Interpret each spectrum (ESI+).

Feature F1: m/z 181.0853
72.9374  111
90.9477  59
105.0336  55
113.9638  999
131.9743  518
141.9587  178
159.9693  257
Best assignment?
Reads as inorganic or metal-containing ion. (p = 0.80). RT = 1.8 min

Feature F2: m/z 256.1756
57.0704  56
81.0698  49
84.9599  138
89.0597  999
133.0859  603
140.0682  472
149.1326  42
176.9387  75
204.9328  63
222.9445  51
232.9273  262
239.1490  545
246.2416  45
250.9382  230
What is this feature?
[M+NH4]+ of C10H22O6, probably pentaethylene glycol, OCCOCCOCCOCCOCCO. (p = 0.81). RT = 1.9 min.
Peak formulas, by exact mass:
- 57.0704: C4H9+
- 81.0698: C6H9+
- 89.0597: C4H9O2+ (*CCOCCO)
- 133.0859: C6H13O3+ (*CCOCCOCCO)
- 239.1490: C10H23O6+
Possible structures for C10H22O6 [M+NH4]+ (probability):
- 0.81 pentaethylene glycol, OCCOCCOCCOCCOCCO
- 0.19 other

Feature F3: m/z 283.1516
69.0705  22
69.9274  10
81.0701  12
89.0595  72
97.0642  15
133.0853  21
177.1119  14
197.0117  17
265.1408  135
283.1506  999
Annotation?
Ion formula probably C13H24NaO5+. (p = 0.87). RT = 2.0 min.
Peak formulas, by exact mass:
- 69.0705: C5H9+
- 81.0701: C6H9+
- 89.0595: C4H9O2+
- 97.0642: C6H9O+
- 133.0853: C6H13O3+
- 177.1119: C8H17O4+
- 265.1408: C13H22NaO4+
- 283.1506: C13H24NaO5+ (precursor)

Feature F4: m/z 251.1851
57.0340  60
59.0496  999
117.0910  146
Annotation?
Tentatively Tetrapropylene glycol, CC(O)COC(C)COC(C)COC(C)CO or a related isomer (C12H26O5, [M+H]+). Class: Organooxygen compounds. (p = 0.51). RT = 2.0 min.
Peak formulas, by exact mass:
- 57.0340: C3H5O+
- 59.0496: C3H7O+
- 117.0910: C6H13O2+
Possible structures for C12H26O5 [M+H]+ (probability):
- 0.33 Tetrapropylene glycol, CC(O)COC(C)COC(C)COC(C)CO
- 0.07 CC(O)COCC(C)OC(C)COCC(C)O
- 0.06 1-[2-[2-(2-hydroxypropoxy)propoxy]propoxy]propan-2-ol, CC(O)COCC(C)OCC(C)OCC(C)O
- 0.04 3-[3-[3-(3-hydroxypropoxy)propoxy]propoxy]propan-1-ol, OCCCOCCCOCCCOCCCO
- 0.50 other

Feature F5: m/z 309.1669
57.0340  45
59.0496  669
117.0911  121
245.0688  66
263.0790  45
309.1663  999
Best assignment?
Ion formula probably C15H26NaO5+. The call may need more than this one scan. (p = 0.65). RT = 2.1 min.
Peak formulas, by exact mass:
- 57.0340: C3H5O+
- 59.0496: C3H7O+
- 117.0911: C6H13O2+
- 309.1663: C15H26NaO5+ (precursor)

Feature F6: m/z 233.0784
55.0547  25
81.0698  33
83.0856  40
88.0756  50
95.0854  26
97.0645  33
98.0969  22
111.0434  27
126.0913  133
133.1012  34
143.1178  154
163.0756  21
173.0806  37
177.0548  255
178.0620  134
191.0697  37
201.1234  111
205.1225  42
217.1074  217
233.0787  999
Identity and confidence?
Ion formula probably C11H14NaO4+. RT = 2.1 min

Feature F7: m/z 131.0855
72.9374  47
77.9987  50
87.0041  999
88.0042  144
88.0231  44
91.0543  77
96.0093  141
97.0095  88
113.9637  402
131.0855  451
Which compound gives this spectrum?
Ion formula probably C10H11+. May be an in-source fragment. Much of the strong signal is not assigned to this ion. RT = 2.1 min

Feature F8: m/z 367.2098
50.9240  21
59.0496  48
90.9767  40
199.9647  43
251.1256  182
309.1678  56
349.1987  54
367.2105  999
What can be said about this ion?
Ion formula probably C18H32NaO6+. (p = 0.84). RT = 2.1 min.
Peak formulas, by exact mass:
- 59.0496: C3H7O+
- 251.1256: C12H20NaO4+
- 309.1678: C15H26NaO5+
- 349.1987: C18H30NaO5+
- 367.2105: C18H32NaO6+ (precursor)
Possible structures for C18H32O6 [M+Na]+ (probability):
- 0.12 bis(1-hydroxypropyl) 2-[(E)-oct-1-enyl]butanedioate, CCCCCCC=CC(CC(=O)OC(O)CC)C(=O)OC(O)CC
- 0.03 bis(3-hydroxypropyl) 2-oct-1-enylbutanedioate, CCCCCCC=CC(CC(=O)OCCCO)C(=O)OCCCO
- 0.85 other

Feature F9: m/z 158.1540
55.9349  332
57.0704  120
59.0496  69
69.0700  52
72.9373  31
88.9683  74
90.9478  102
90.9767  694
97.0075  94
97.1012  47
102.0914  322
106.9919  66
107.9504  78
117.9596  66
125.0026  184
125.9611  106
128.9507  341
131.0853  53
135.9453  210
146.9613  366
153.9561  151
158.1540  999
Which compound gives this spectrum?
C9H20NO+; most likely C9H19NO as [M+H]+. No structure assigned. Much of the strong signal is not assigned to this ion. RT = 2.2 min

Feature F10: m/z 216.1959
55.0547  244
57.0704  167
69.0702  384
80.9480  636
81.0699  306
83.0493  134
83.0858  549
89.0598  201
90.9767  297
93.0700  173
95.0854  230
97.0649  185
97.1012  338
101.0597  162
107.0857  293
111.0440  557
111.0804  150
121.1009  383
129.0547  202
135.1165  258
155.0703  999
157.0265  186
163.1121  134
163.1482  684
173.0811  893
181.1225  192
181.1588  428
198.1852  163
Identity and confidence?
C12H26NO2+; most likely C12H22O2 as [M+NH4]+. No structure assigned. (p = 0.93). RT = 2.2 min.
Peak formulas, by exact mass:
- 55.0547: C4H7+
- 57.0704: C4H9+
- 69.0702: C5H9+
- 81.0699: C6H9+
- 83.0493: C5H7O+
- 83.0858: C6H11+
- 93.0700: C7H9+
- 95.0854: C7H11+
- 97.0649: C6H9O+
- 97.1012: C7H13+
- 101.0597: C5H9O2+
- 107.0857: C8H11+
- 111.0804: C7H11O+
- 121.1009: C9H13+
- 135.1165: C10H15+
- 163.1482: C12H19+
- 181.1588: C12H21O+
- 198.1852: C12H24NO+
Possible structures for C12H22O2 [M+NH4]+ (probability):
- 0.06 gamma-Dodecalactone, CCCCCCCCC1CCC(=O)O1
- 0.05 5-heptyl-3-methyloxolan-2-one, CCCCCCCC1CC(C)C(=O)O1
- 0.03 10-Methylundecan-4-olide, CC(C)CCCCCC1CCC(=O)O1
- 0.86 other

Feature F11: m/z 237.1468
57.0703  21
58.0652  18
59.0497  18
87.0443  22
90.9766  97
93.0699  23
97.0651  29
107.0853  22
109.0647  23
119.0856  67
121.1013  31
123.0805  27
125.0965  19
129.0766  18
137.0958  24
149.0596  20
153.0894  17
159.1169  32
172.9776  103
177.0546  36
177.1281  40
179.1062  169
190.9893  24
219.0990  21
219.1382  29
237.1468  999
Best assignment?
Formula: undetermined. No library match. RT = 2.2 min

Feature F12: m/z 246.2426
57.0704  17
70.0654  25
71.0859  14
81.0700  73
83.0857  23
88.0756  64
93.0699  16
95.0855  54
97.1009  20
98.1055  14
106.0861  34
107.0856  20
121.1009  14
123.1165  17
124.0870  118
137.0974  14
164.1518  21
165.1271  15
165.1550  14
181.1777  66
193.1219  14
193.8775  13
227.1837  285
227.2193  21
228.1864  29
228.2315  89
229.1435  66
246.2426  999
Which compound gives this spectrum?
Ion formula C14H32NO2+; adduct and structure open. RT = 2.2 min

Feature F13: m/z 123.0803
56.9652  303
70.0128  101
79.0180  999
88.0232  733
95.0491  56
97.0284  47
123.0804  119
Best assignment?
C8H11O+; most likely C8H10O as [M+H]+. No structure assigned. Much of the strong signal is not assigned to this ion. RT = 2.2 min

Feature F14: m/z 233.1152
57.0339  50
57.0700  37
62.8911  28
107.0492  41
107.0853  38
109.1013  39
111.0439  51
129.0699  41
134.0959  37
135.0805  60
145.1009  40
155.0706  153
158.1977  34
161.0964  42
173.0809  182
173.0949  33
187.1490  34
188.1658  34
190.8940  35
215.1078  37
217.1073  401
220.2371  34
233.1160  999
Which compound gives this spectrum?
Ion formula C12H18NaO3+; adduct and structure open. This ion alone may not settle the call. RT = 2.2 min

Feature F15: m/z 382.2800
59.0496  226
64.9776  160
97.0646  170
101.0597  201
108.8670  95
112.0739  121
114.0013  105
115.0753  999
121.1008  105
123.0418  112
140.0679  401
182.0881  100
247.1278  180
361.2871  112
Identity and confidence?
Formula: undetermined. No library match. RT = 2.2 min

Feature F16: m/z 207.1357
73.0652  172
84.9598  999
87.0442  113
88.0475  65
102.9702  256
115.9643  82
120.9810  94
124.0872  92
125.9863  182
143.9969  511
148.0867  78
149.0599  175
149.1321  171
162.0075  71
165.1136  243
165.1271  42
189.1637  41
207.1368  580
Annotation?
Formula: undetermined. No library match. RT = 2.3 min

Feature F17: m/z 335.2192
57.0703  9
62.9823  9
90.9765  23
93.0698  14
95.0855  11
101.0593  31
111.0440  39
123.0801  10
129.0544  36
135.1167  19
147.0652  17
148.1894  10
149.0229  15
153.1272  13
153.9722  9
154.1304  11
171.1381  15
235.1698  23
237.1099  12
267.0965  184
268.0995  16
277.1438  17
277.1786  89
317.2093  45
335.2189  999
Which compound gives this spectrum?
Ion formula probably C18H32NaO4+. (p = 0.57). RT = 2.3 min.
Peak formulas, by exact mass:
- 57.0703: C4H9+
- 93.0698: C7H9+
- 95.0855: C7H11+
- 101.0593: C5H9O2+
- 111.0440: C6H7O2+
- 123.0801: C8H11O+
- 129.0544: C6H9O3+
- 135.1167: C10H15+
- 147.0652: C6H11O4+
- 153.1272: C10H17O+
- 171.1381: C10H19O2+
- 235.1698: C15H23O2+
- 237.1099: C11H18NaO4+
- 317.2093: C18H30NaO3+
- 335.2189: C18H32NaO4+ (precursor)

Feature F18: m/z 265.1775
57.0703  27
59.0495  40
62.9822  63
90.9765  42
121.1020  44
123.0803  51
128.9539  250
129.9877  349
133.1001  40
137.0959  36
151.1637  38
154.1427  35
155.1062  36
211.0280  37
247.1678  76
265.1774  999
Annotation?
Losses from the precursor: H2O to 247.1678. Formula: undetermined. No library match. RT = 2.3 min

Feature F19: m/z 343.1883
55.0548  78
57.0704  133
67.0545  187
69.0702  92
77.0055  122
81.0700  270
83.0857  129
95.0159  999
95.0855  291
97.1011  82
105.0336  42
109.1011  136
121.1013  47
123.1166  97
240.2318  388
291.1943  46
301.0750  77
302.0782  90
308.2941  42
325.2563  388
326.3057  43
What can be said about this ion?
Formula: undetermined. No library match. RT = 2.3 min

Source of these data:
Mass spectrometer: Q Exactive
Method: C18 RP UHPLC positive, Q Exactive
Run type: blank
Dataset: Neurogerm Core buffer-stored samples.
